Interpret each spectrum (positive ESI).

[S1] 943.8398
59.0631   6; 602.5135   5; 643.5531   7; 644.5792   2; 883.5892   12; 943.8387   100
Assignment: Composition C59H111N2O6+; not identified further. This ion alone may not settle the call. Retention 646 s.

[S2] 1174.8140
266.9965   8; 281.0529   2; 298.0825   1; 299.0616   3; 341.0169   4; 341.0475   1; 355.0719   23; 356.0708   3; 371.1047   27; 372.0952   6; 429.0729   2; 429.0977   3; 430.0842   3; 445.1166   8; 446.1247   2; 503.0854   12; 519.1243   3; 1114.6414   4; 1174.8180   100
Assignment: Reads as siloxane background ion. Retention 647 s.

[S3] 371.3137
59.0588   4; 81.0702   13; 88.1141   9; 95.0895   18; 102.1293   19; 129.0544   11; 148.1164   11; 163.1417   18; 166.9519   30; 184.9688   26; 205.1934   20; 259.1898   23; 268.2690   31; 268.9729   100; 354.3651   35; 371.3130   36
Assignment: Best ion formula, uncertain: C22H43O4+. This spectrum alone may not be enough to confirm it. Retention 670 s.

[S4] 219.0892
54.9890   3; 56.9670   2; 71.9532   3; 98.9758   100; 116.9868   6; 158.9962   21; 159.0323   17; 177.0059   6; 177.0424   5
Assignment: Reads as metal adduct ion. Retention 673 s.

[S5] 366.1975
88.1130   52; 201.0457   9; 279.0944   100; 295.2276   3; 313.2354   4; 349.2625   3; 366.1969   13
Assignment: Small ions: 88.1130 C5H14N+. Formula candidates: C22H28N3S+ (53% of fragment height); C24H29ClN+ (55% of fragment height). Retention 700 s.

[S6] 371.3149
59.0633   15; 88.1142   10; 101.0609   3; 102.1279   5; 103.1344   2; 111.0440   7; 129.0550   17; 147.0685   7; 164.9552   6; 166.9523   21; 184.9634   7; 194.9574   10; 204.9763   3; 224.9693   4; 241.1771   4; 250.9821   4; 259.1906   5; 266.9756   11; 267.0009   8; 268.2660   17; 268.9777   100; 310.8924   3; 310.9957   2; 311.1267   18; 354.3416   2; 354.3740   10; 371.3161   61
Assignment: Small ions: 129.0550 C6H9O3+, 102.1279 C6H16N+. Retention 747 s.

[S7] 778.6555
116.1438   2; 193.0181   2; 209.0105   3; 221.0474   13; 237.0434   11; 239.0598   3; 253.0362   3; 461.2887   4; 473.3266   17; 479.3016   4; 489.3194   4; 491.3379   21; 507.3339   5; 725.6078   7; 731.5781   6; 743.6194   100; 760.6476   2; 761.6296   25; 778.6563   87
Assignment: Mass differences fit NH3 to 761.6296, H2O + NH3 to 743.6194. Retention 783 s.

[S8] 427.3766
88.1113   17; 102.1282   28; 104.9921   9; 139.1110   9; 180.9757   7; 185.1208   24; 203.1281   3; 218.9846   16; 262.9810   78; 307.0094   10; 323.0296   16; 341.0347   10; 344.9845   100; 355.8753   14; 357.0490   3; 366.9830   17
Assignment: Small ions: 102.1282 C6H16N+, 88.1113 C5H14N+. Retention 786 s.

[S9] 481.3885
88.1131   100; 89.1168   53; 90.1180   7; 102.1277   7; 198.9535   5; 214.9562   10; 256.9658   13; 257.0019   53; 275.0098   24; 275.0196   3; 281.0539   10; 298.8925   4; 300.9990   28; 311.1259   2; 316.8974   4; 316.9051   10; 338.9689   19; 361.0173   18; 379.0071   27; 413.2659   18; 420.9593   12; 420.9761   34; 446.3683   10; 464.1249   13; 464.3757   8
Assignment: Small ions: 102.1277 C6H16N+, 88.1131 C5H14N+. Retention 858 s.

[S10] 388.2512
82.9457   2; 88.1130   7; 89.0601   13 (C4H9O2+); 101.0654   2; 102.1296   9; 111.0431   7 (C6H7O2+); 129.0549   25 (C6H9O3+); 133.0843   17; 147.0643   10 (C6H11O4+); 177.1113   14 (C8H17O4+); 241.1774   3; 259.1910   9 (C14H27O4+); 265.8697   4; 286.9218   2; 327.8957   4; 328.0791   9; 353.2684   3; 371.2267   100 (C16H35O9+); 371.2776   2; 371.3148   32; 388.2541   78 (C16H38NO9+ (precursor))
Assignment: Best ion formula, uncertain: C16H38NO9+. This spectrum alone may not be enough to confirm it. Retention 902 s.
Possible structures for C16H34O9 [M+NH4]+ (probability): Octaethylene glycol, OCCOCCOCCOCCOCCOCCOCCOCCO (29%) | none of these (71%)

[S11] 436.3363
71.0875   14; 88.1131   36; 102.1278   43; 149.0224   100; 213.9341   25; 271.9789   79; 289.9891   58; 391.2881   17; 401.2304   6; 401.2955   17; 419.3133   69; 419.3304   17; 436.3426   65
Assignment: Mass differences fit NH3 to 419.3133. Small ions: 102.1278 C6H16N+, 88.1131 C5H14N+. Retention 950 s.

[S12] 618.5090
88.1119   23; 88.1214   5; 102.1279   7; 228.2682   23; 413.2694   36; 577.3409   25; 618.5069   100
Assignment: Small ions: 102.1279 C6H16N+, 88.1119 C5H14N+. Retention 1008 s.

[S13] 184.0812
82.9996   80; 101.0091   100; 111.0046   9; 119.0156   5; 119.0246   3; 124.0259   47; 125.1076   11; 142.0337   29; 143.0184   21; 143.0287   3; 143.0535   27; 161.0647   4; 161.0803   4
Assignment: No annotation. Retention 1109 s.

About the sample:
Run type: pooled QC
Dataset: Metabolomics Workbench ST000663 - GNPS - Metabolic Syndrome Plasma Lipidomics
